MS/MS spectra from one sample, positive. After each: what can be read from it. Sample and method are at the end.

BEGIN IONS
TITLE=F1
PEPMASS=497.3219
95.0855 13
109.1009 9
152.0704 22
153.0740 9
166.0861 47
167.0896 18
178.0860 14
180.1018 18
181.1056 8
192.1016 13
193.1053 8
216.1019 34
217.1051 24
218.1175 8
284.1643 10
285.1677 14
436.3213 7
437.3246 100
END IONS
By mass alone: 152.0704 C8H10NO2+, 109.1009 C8H13+, 95.0855 C7H11+. No confident formula. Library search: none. RT = 8.5 min

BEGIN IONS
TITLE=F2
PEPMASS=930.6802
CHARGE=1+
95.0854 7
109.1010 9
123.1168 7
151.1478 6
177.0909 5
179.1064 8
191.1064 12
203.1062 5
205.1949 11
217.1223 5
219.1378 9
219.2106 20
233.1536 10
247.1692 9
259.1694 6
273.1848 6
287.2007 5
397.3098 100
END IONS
Likely formula C29H44O4 ([2M+NH4]+, ion C58H92NO8+). This ion alone may not settle the call. Estimated probability 0.77. RT = 8.6 min.
Fragment ions: 95.0854 C7H11+; 109.1010 C8H13+; 151.1478 C11H19+; 177.0909 C11H13O2+; 179.1064 C11H15O2+; 191.1064 C12H15O2+; 203.1062 C13H15O2+; 205.1949 C15H25+; 217.1223 C14H17O2+; 219.1378 C14H19O2+; 219.2106 C16H27+; 233.1536 C15H21O2+; 247.1692 C16H23O2+; 259.1694 C17H23O2+; 273.1848 C18H25O2+; 287.2007 C19H27O2+; 397.3098 C27H41O2+

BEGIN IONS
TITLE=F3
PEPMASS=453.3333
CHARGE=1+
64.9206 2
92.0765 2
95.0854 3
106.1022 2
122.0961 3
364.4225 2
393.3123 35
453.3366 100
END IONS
Precursor loses C2H4O2 to 393.3123. By mass alone: 122.0961 C8H12N+, 95.0854 C7H11+. Tentative formulas, best first: C25H45N2O5+ 0.08. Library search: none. RT = 9.0 min

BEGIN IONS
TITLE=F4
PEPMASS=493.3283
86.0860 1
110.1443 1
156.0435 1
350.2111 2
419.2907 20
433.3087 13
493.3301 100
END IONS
Best ion formula, uncertain: C30H46NaO4+. Estimated probability 0.89. RT = 8.4 min.
Fragment ions: 419.2907 C27H40NaO2+ loss of C3H6O2; 493.3301 C30H46NaO4+ precursor

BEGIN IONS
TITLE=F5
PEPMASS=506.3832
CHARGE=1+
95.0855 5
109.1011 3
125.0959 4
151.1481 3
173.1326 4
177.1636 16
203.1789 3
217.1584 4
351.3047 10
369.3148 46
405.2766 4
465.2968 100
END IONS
Best ion formula, uncertain: C30H52NO5+. Much of the strong signal is not assigned to this ion. RT = 8.3 min

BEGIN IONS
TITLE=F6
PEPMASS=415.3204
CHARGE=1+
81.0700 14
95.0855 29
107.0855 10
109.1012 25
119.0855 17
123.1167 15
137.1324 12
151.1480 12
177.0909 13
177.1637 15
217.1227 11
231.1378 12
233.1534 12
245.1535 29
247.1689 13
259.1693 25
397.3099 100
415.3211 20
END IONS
[M+H]+ of C27H42O3; a weak lead is CCC1(C)CCCC2(C)C1CCC1(C)C2CC(O)C2(C)C3=C(CCC12)C(C)OC3=O or something close to it. Estimated probability 0.51. RT = 8.4 min.
Fragment ions: 81.0700 C6H9+; 95.0855 C7H11+; 107.0855 C8H11+; 109.1012 C8H13+; 119.0855 C9H11+; 137.1324 C10H17+; 151.1480 C11H19+; 177.0909 C11H13O2+; 177.1637 C13H21+; 217.1227 C14H17O2+; 231.1378 C15H19O2+; 233.1534 C15H21O2+; 245.1535 C16H21O2+; 247.1689 C16H23O2+; 259.1693 C17H23O2+; 397.3099 C27H41O2+ loss of H2O; 415.3211 C27H43O3+ precursor
Structure candidates for C27H42O3 [M+H]+, most likely first: CCC1(C)CCCC2(C)C1CCC1(C)C2CC(O)C2(C)C3=C(CCC12)C(C)OC3=O, p=0.21; CCC12CCCC(C)(C)C1CCC1(C)C2CC(O)C2(C)C3=C(CCC12)C(C)OC3=O, p=0.09; none of these, p=0.70

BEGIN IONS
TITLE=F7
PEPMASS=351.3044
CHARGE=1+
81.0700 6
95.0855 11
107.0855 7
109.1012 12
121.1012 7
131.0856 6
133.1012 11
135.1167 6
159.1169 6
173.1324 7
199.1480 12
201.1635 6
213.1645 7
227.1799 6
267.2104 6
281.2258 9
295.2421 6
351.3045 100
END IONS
Best ion formula, uncertain: C26H39+. Estimated probability 0.74. RT = 9.0 min.
Fragment ions: 81.0700 C6H9+; 95.0855 C7H11+; 107.0855 C8H11+; 109.1012 C8H13+; 131.0856 C10H11+; 159.1169 C12H15+; 173.1324 C13H17+; 199.1480 C15H19+; 201.1635 C15H21+; 213.1645 C16H21+; 227.1799 C17H23+; 267.2104 C20H27+ loss of C6H12; 281.2258 C21H29+ loss of C5H10; 295.2421 C22H31+ loss of C4H8; 351.3045 C26H39+ precursor

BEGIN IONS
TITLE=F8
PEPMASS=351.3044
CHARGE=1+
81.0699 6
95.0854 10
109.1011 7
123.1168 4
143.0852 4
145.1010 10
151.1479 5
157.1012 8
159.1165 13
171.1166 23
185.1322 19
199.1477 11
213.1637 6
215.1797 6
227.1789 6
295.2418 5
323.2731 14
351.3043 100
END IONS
Best ion formula, uncertain: C26H39+. Estimated probability 0.83. RT = 8.6 min.
Fragment ions: 81.0699 C6H9+; 95.0854 C7H11+; 109.1011 C8H13+; 143.0852 C11H11+; 145.1010 C11H13+; 151.1479 C11H19+; 157.1012 C12H13+; 159.1165 C12H15+; 171.1166 C13H15+; 185.1322 C14H17+; 199.1477 C15H19+; 213.1637 C16H21+; 215.1797 C16H23+; 227.1789 C17H23+; 295.2418 C22H31+ loss of C4H8; 323.2731 C24H35+ loss of C2H4; 351.3043 C26H39+ precursor

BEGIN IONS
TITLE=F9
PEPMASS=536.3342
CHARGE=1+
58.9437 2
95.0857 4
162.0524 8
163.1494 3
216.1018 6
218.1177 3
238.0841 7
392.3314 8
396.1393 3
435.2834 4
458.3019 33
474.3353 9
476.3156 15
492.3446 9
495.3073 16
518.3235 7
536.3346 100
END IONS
Best ion formula, uncertain: C31H47NNaO5+. Estimated probability 0.69. RT = 8.4 min.
Fragment ions: 95.0857 C7H11+; 162.0524 C7H9NNaO2+; 216.1018 C13H14NO2+; 218.1177 C13H16NO2+; 238.0841 C13H13NNaO2+; 392.3314 C28H42N+; 458.3019 C29H41NNaO2+ loss of C2H6O3; 474.3353 C30H45NNaO2+ loss of CH2O3; 476.3156 C31H42NO3+ loss of H5NaO2; 492.3446 C30H47NNaO3+ loss of CO2; 495.3073 C29H44NaO5+ loss of C2H3N; 518.3235 C31H45NNaO4+ loss of H2O; 536.3346 C31H47NNaO5+ precursor
Structure candidates for C31H47NO5 [M+Na]+, most likely first: CC(=O)OC1CC2(C)C(CC(N)C3C4(C)CCC(O)C(C)C4CCC32C)C1=C(C=CC=C(C)C)C(=O)O, p=0.18; CC(=O)OC1CC2(C)C(C1=C(C=CC=C(C)C)C(=O)O)C(N)CC1C3(C)CCC(O)C(C)C3CCC12C, p=0.14; CC(=O)OC1CCC2(C)C(CCC3(C)C2CCC2C4C5(CCC4(C(C)=NO)OC5=O)CCC23C)C1(C)C, p=0.04; Daphnezomine D, CC(=O)OC1CCC2(C)OC(O)C1(C)C2CCC12C3=[N+]([O-])C4C(CCC45CCCC51)C2CCC3C(C)C, p=0.03; none of these, p=0.61

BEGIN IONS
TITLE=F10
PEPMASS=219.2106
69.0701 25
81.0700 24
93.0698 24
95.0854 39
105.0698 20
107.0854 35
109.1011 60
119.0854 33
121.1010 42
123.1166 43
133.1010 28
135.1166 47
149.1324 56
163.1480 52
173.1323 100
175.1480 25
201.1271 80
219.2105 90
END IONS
Ion formula C16H27+; adduct and structure open. Estimated probability 1.00. RT = 8.3 min.
Fragment ions: 69.0701 C5H9+; 81.0700 C6H9+; 93.0698 C7H9+; 95.0854 C7H11+; 105.0698 C8H9+; 107.0854 C8H11+; 109.1011 C8H13+; 119.0854 C9H11+; 149.1324 C11H17+ loss of C5H10; 163.1480 C12H19+ loss of C4H8; 175.1480 C13H19+ loss of C3H8; 219.2105 C16H27+ precursor

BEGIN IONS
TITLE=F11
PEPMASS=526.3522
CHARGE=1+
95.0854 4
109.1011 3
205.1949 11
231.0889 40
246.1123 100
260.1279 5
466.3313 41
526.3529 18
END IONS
Likely formula C32H47NO5 ([M+H]+, ion C32H48NO5+). Estimated probability 0.82. RT = 8.5 min.
Fragment ions: 95.0854 C7H11+; 205.1949 C15H25+; 231.0889 C13H13NO3+•; 246.1123 C14H16NO3+; 260.1279 C15H18NO3+; 466.3313 C30H44NO3+ loss of C2H4O2; 526.3529 C32H48NO5+ precursor

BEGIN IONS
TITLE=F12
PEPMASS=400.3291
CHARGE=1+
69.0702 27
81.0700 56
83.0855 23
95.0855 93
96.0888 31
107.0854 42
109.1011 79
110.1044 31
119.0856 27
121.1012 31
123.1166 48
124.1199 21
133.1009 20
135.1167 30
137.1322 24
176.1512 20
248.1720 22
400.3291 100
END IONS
Likely formula C27H42O2 ([M+H]+, ion C27H43O2+). What was isolated is the M+1 isotope of that ion. Estimated probability 0.75. RT = 8.9 min

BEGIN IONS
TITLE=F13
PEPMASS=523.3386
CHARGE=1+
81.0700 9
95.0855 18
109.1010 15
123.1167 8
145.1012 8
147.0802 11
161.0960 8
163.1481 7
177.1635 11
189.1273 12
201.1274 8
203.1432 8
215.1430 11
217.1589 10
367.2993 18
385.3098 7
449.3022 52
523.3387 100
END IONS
By mass alone: 163.1481 C12H19+, 145.1012 C11H13+, 109.1010 C8H13+, 95.0855 C7H11+, 81.0700 C6H9+. Tentative formulas, best first: C28H47N2O7+ 0.25. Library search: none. RT = 8.5 min

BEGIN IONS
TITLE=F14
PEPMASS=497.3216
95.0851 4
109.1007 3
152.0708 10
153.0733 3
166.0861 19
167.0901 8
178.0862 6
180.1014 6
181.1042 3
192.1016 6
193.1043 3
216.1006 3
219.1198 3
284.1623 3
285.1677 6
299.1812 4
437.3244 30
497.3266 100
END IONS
By mass alone: 152.0708 C8H10NO2+, 109.1007 C8H13+, 95.0851 C7H11+. No confident formula. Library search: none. RT = 9.0 min

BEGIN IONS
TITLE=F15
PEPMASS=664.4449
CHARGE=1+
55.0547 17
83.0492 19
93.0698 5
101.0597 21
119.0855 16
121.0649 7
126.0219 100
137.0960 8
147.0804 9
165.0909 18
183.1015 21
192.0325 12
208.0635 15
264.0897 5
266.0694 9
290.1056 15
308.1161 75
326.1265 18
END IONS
By mass alone: 137.0960 C9H13O+, 121.0649 C8H9O+, 119.0855 C9H11+, 101.0597 C5H9O2+, 93.0698 C7H9+, 83.0492 C5H7O+, 55.0547 C4H7+. No confident formula. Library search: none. RT = 8.4 min

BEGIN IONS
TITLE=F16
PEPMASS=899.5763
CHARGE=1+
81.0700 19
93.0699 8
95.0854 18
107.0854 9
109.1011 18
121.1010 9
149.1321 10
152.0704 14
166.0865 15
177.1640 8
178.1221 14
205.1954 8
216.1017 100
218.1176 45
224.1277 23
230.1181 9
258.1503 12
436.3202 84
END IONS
By mass alone: 166.0865 C9H12NO2+, 152.0704 C8H10NO2+, 149.1321 C11H17+, 109.1011 C8H13+, 107.0854 C8H11+, 95.0854 C7H11+, 93.0699 C7H9+, 81.0700 C6H9+. No confident formula. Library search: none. RT = 8.7 min

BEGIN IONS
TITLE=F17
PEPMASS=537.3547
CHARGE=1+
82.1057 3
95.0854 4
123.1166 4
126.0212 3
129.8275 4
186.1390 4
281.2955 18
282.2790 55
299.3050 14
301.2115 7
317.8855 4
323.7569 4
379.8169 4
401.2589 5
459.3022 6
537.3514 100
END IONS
By mass alone: 95.0854 C7H11+. No confident formula. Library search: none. RT = 8.8 min

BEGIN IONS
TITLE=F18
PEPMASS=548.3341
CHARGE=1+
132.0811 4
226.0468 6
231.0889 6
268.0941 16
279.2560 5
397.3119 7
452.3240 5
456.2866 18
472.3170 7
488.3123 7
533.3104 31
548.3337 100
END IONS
Likely formula C32H47NO5 ([M+Na]+, ion C32H47NNaO5+). This ion alone may not settle the call. Estimated probability 0.76. RT = 8.5 min.
Fragment ions: 132.0811 C9H10N+; 226.0468 C11H9NNaO3+; 231.0889 C13H13NO3+•; 268.0941 C14H15NNaO3+; 452.3240 C28H45NaO3+•; 456.2866 C29H39NNaO2+ loss of C3H8O3; 472.3170 C30H43NNaO2+ loss of C2H4O3; 488.3123 C30H43NNaO3+ loss of C2H4O2; 533.3104 C31H44NNaO5+•; 548.3337 C32H47NNaO5+ precursor

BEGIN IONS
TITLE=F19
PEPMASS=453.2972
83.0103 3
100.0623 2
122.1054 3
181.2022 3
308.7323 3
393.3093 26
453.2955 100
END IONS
Best ion formula, uncertain: C27H42NaO4+. RT = 9.1 min

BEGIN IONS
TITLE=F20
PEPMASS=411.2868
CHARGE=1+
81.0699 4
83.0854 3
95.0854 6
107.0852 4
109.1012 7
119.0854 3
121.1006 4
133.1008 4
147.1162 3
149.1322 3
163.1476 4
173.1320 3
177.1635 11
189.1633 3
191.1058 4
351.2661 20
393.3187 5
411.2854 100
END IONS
Best ion formula, uncertain: C25H40NaO3+. This ion alone may not settle the call. Estimated probability 0.72. RT = 8.3 min.
Fragment ions: 81.0699 C6H9+; 83.0854 C6H11+; 95.0854 C7H11+; 107.0852 C8H11+; 109.1012 C8H13+; 119.0854 C9H11+; 147.1162 C11H15+; 149.1322 C11H17+; 163.1476 C12H19+; 173.1320 C13H17+; 177.1635 C13H21+; 189.1633 C14H21+; 191.1058 C12H15O2+; 351.2661 C23H36NaO+ loss of C2H4O2; 411.2854 C25H40NaO3+ precursor

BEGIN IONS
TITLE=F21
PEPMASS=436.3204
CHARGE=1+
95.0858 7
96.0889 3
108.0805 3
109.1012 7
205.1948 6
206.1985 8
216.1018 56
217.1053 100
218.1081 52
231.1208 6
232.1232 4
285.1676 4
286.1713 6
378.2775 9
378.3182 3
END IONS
By mass alone: 109.1012 C8H13+, 95.0858 C7H11+. No confident formula. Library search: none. RT = 8.5 min

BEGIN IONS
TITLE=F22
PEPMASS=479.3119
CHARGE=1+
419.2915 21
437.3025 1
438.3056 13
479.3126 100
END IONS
Likely formula C29H44O4 ([M+Na]+, ion C29H44NaO4+). Class: Steroids and steroid derivatives. Estimated probability 0.71. RT = 8.3 min.
Fragment ions: 419.2915 C27H40NaO2+ loss of C2H4O2; 437.3025 C27H42NaO3+ loss of C2H2O; 479.3126 C29H44NaO4+ precursor
Structure candidates for C29H44O4 [M+Na]+, most likely first: CC(=O)OC1CCC2(C)C(=CCC3C2CCC2(C)C3CC(=O)C2C(C)C(=O)CCC(C)C)C1, p=0.05; Diosgenin acetate, CC(=O)OC1CCC2(C)C(=CCC3C2CCC2(C)C3CC3OC4(CCC(C)CO4)C(C)C32)C1, p=0.04; CC(=O)OC1CC2C(CCC3=CC(=O)CCC32C)C2CCC(C(C)CCC(=O)C(C)C)C12C, p=0.03; none of these, p=0.88

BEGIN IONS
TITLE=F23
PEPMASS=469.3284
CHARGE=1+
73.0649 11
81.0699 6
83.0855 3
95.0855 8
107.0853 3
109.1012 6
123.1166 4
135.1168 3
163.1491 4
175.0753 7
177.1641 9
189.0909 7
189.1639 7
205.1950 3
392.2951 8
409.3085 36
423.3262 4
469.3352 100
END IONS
Precursor loses C2H4O2 to 409.3085. By mass alone: 109.1012 C8H13+, 107.0853 C8H11+, 95.0855 C7H11+, 83.0855 C6H11+, 81.0699 C6H9+, 73.0649 C4H9O+. Tentative formulas, best first: C22H49N2O6S+ 0.15; C28H46NaO4+ 0.08. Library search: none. RT = 8.4 min

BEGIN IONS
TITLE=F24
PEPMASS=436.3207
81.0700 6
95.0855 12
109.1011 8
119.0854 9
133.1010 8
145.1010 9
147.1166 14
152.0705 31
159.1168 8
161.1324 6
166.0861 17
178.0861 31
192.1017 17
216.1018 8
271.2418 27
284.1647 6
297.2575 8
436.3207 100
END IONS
Best ion formula, uncertain: C29H42NO2+. Possibly formed in the source. Estimated probability 0.63. RT = 8.3 min.
Fragment ions: 81.0700 C6H9+; 95.0855 C7H11+; 109.1011 C8H13+; 119.0854 C9H11+; 145.1010 C11H13+; 147.1166 C11H15+; 152.0705 C8H10NO2+; 159.1168 C12H15+; 161.1324 C12H17+; 166.0861 C9H12NO2+; 178.0861 C10H12NO2+; 192.1017 C11H14NO2+; 216.1018 C13H14NO2+; 271.2418 C20H31+; 284.1647 C18H22NO2+; 297.2575 C22H33+; 436.3207 C29H42NO2+ precursor

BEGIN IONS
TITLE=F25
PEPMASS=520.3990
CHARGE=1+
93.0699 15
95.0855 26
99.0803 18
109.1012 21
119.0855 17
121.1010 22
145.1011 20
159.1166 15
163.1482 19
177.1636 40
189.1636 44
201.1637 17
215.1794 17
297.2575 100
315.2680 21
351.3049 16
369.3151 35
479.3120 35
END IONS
Likely formula C31H50O5 ([M+NH4]+, ion C31H54NO5+). Estimated probability 0.80. RT = 9.0 min.
Fragment ions: 93.0699 C7H9+; 95.0855 C7H11+; 99.0803 C6H11O+; 109.1012 C8H13+; 119.0855 C9H11+; 145.1011 C11H13+; 159.1166 C12H15+; 163.1482 C12H19+; 177.1636 C13H21+; 189.1636 C14H21+; 201.1637 C15H21+; 215.1794 C16H23+; 297.2575 C22H33+; 315.2680 C22H35O+; 369.3151 C26H41O+

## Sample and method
Source given for the study: environmental samples
Acquired on: Q Exactive
Study design: Environmental samples from many habitats (soil, sediment, water, plants, animals) contributed to the Earth Microbiome Project were profiled by untargeted LC-MS/MS. The design is a cross-habitat survey without a single intervention; blanks and QC mixes are included.
Method: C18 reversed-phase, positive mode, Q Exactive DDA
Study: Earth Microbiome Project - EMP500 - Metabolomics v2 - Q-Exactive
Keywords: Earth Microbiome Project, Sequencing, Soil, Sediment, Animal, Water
